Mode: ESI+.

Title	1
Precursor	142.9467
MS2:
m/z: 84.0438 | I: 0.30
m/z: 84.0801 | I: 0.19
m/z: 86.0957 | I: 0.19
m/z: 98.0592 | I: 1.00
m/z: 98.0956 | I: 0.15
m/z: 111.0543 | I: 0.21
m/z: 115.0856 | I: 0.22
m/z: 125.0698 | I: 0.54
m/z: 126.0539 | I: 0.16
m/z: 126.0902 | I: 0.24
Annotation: No confident match or formula. It comes off at 22 s.

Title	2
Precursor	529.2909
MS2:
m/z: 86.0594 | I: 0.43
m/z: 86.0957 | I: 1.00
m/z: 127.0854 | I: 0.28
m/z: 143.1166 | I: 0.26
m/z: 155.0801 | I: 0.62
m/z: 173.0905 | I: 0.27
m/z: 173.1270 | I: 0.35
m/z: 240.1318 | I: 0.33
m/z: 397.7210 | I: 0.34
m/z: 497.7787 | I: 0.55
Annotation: Low-mass fragments fit 173.1270 C8H17N2O2+, 173.0905 C7H13N2O3+, 155.0801 C7H11N2O2+, 143.1166 C7H15N2O+, 127.0854 C6H11N2O+, 86.0957 C5H12N+, 86.0594 C4H8NO+. Commonly read as 86.0957 (leucine or isoleucine immonium), though other structures fit. It comes off at 118 s.

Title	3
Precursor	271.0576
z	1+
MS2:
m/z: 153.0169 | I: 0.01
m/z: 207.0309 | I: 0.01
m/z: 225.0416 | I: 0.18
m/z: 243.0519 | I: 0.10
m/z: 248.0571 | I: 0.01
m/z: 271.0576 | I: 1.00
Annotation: Reads as siloxane background ion. It comes off at 198 s.

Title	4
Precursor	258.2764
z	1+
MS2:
m/z: 83.0849 | I: 0.19 [C6H11+ (loss of C10H25NO)]
m/z: 85.1006 | I: 0.02 [C6H13+ (loss of C10H23NO)]
m/z: 95.0848 | I: 0.02 [C7H11+ (loss of C9H25NO)]
m/z: 97.1004 | I: 0.19 [C7H13+ (loss of C9H23NO)]
m/z: 111.1158 | I: 0.06 [C8H15+ (loss of C8H21NO)]
m/z: 121.0998 | I: 0.02
m/z: 123.0796 | I: 0.02
m/z: 223.1667 | I: 0.02
m/z: 240.1925 | I: 0.05
m/z: 258.2767 | I: 1.00 [C16H36NO+ precursor]
Annotation: Best ion formula, uncertain: C16H36NO+. It comes off at 221 s.

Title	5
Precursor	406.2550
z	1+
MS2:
m/z: 100.9569 | I: 0.05
m/z: 115.0744 | I: 1.00 [C6H11O2+]
m/z: 116.0778 | I: 0.32
m/z: 135.0790 | I: 0.50 [C9H11O+]
m/z: 179.1056 | I: 0.10 [C11H15O2+]
m/z: 207.0249 | I: 0.06
m/z: 207.0994 | I: 0.20 [C12H15O3+ (loss of C11H21NO2)]
m/z: 212.8249 | I: 0.06
m/z: 223.1310 | I: 0.35 [C13H19O3+ (loss of C10H17NO2)]
m/z: 224.1351 | I: 0.28
Annotation: C23H36NO5+; most likely C23H32O5 as [M+NH4]+. No structure assigned. Likely class: Benzene and substituted derivatives. A better scan would help confirm this. It comes off at 226 s.
Ranked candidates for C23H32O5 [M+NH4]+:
- 9% CCC(O)COc1ccc(C(C)(C)c2ccc(OCC(O)COC)cc2)cc1
- 5% COCC(O)COc1ccc(C(C)(C)c2ccc(OCC(C)CO)cc2)cc1
- 86% none of these

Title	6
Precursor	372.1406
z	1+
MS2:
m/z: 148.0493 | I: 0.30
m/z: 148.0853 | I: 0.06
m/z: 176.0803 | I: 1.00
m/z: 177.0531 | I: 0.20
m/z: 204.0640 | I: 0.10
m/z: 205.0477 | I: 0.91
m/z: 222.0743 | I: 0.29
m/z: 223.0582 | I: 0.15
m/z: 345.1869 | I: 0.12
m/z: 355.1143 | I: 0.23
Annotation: Ranked ion formulas (unconfirmed): C13H22N7O4S+, score 0.29. Mass differences fit NH3 to 355.1143. Low-mass fragments fit 148.0853 C8H10N3+. It comes off at 161 s.

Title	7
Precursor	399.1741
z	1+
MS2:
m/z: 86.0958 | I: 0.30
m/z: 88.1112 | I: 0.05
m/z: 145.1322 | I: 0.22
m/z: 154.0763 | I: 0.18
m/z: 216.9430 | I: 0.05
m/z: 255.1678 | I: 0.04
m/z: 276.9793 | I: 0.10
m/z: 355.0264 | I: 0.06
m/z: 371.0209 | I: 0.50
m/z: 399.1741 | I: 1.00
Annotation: Low-mass fragments fit 145.1322 C7H17N2O+, 88.1112 C5H14N+, 86.0958 C5H12N+. Commonly read as 86.0958 (leucine or isoleucine immonium), though other structures fit. It comes off at 207 s.

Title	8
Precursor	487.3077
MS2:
m/z: 84.0437 | I: 0.31 [C4H6NO+]
m/z: 86.0957 | I: 1.00 [C5H12N+]
m/z: 132.1006 | I: 0.63 [C6H14NO2+]
m/z: 133.1042 | I: 0.24
m/z: 197.1265 | I: 0.62 [C10H17N2O2+]
m/z: 198.1300 | I: 0.44
m/z: 199.1320 | I: 0.26 [C11H19O3+]
m/z: 243.1317 | I: 0.57 [C11H19N2O4+]
m/z: 244.1350 | I: 0.55
m/z: 245.1370 | I: 0.53
Annotation: Best ion formula, uncertain: C23H43N4O7+. It comes off at 112 s.

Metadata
Sample origin: Homo sapiens
Instrument: Q Exactive
Extract: methanol-water (1:1)
Clinical group: no disease reported
Method: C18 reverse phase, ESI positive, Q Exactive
Material: tooth powder
Study: phase2 1000 teeth
Accession: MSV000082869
